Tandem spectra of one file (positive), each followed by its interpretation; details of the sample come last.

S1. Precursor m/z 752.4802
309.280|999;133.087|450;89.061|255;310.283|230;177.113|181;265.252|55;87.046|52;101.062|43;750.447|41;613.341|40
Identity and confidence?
Small ions: 89.061 C4H9O2+, 87.046 C4H7O2+. No confident formula. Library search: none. RT = 6.6 min

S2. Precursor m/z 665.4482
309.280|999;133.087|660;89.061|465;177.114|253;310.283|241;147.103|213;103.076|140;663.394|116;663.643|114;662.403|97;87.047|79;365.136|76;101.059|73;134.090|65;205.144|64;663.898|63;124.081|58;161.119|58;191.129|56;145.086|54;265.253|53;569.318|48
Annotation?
Small ions: 89.061 C4H9O2+, 87.047 C4H7O2+. No confident formula. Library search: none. RT = 6.6 min

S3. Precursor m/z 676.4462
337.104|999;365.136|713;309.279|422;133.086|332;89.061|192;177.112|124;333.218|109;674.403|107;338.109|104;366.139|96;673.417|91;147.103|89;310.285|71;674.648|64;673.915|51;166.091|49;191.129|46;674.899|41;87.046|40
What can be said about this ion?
Small ions: 89.061 C4H9O2+. Formula candidates: C38H62NO9+, score 0.15. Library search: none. RT = 6.6 min

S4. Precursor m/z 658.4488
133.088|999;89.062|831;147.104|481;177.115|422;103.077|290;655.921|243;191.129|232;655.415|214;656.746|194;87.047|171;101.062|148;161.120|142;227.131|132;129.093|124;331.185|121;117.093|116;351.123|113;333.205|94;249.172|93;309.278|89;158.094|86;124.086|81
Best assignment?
Small ions: 101.062 C5H9O2+, 89.062 C4H9O2+. No confident formula. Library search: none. RT = 6.4 min

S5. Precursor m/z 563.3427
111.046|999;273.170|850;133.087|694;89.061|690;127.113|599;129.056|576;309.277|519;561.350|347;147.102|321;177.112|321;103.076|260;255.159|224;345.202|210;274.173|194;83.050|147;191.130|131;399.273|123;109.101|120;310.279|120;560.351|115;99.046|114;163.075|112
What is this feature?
Small ions: 89.061 C4H9O2+. No confident formula. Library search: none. RT = 6.6 min

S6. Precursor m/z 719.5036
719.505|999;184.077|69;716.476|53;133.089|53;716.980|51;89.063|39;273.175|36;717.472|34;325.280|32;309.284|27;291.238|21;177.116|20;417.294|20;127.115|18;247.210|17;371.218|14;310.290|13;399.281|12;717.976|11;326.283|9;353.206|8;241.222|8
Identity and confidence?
Small ions: 127.115 C8H15O+. No confident formula. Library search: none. RT = 7.1 min

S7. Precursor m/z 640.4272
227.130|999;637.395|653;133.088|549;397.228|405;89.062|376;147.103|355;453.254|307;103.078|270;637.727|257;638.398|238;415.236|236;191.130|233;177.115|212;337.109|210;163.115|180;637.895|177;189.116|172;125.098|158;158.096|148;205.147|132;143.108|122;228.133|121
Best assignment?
Small ions: 103.078 C5H11O2+, 89.062 C4H9O2+. No confident formula. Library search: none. RT = 6.2 min

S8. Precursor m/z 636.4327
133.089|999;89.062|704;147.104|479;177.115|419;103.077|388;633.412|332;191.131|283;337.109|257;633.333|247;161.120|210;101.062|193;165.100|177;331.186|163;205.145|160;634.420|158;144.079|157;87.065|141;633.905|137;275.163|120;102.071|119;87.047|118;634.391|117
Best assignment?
Small ions: 89.062 C4H9O2+. No confident formula. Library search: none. RT = 6.4 min

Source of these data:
Organism or sample type: Homo sapiens
Acquired on: maXis
Preparation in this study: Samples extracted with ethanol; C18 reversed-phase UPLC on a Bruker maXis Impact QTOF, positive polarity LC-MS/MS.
Sample: method: C18 RP-UPLC maXis Impact positive mode; material: feces; clinical group: healthy late preterm infant
MassIVE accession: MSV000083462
